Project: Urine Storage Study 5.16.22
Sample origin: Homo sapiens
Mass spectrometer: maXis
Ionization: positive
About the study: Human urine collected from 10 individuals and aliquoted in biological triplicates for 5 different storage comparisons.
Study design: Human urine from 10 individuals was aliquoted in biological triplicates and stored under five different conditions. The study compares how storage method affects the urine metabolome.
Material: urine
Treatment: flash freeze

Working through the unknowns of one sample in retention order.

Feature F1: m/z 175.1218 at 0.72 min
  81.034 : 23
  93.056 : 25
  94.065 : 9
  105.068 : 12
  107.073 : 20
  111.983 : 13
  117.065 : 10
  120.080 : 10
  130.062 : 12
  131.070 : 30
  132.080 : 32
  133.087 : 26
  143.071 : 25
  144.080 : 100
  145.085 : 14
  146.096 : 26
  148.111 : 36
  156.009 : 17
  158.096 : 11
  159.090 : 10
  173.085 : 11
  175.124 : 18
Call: C11H15N2+; most likely C11H14N2 as [M+H]+. No structure assigned.
Peak formulas, by exact mass: 159.090 = C10H11N2+; 158.096 = C11H12N+; 148.111 = C10H14N+; 146.096 = C10H12N+; 144.080 = C10H10N+; 143.071 = C10H9N+•; 132.080 = C9H10N+; 120.080 = C8H10N+; 107.073 = C7H9N+•; 94.065 = C6H8N+; 93.056 = C6H7N+•

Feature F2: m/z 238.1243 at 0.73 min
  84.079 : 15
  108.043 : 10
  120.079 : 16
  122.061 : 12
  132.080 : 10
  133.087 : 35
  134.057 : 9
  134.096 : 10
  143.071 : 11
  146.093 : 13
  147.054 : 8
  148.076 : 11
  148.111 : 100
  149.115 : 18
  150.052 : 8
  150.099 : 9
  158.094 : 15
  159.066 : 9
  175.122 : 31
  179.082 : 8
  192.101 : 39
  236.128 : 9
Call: Small ions: 148.111 C10H14N+, 134.096 C9H12N+, 132.080 C9H10N+. Formula: undetermined. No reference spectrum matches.

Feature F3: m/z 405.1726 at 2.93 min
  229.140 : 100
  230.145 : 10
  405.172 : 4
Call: Ion formula probably C16H30NaO10+.
Peak formulas, by exact mass: 405.172 = C16H30NaO10+ precursor; 229.140 = C10H22NaO4+

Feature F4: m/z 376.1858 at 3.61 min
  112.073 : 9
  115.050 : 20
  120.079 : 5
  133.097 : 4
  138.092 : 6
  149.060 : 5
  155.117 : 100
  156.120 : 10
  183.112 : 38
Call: C19H26N3O5+; most likely C19H25N3O5 as [M+H]+. No structure assigned. Likely class: Carboxylic acids and derivatives.
Peak formulas, by exact mass: 183.112 = C9H15N2O2+; 155.117 = C8H15N2O+; 149.060 = C9H9O2+; 133.097 = C5H13N2O2+; 115.050 = C4H7N2O2+

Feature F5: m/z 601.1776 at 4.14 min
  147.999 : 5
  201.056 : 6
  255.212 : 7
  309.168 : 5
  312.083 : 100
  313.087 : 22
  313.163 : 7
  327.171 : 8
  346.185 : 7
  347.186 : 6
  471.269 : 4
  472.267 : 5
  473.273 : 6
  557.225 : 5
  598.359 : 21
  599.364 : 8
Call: C30H30N2NaO10+; most likely C15H15NO5 as [2M+Na]+. No structure assigned. This ion alone may not settle the call.
Peak formulas, by exact mass: 147.999 = C5H3NNaO3+

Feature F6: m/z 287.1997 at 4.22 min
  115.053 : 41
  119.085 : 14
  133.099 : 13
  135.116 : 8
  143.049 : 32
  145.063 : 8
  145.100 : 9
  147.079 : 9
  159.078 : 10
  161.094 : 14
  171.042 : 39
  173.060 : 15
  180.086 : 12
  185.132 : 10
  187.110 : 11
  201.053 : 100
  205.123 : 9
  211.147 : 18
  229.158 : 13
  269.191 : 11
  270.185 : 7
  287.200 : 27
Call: Small ions: 145.100 C11H13+, 135.116 C10H15+, 119.085 C9H11+, 115.053 C9H7+. Formula: undetermined. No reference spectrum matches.
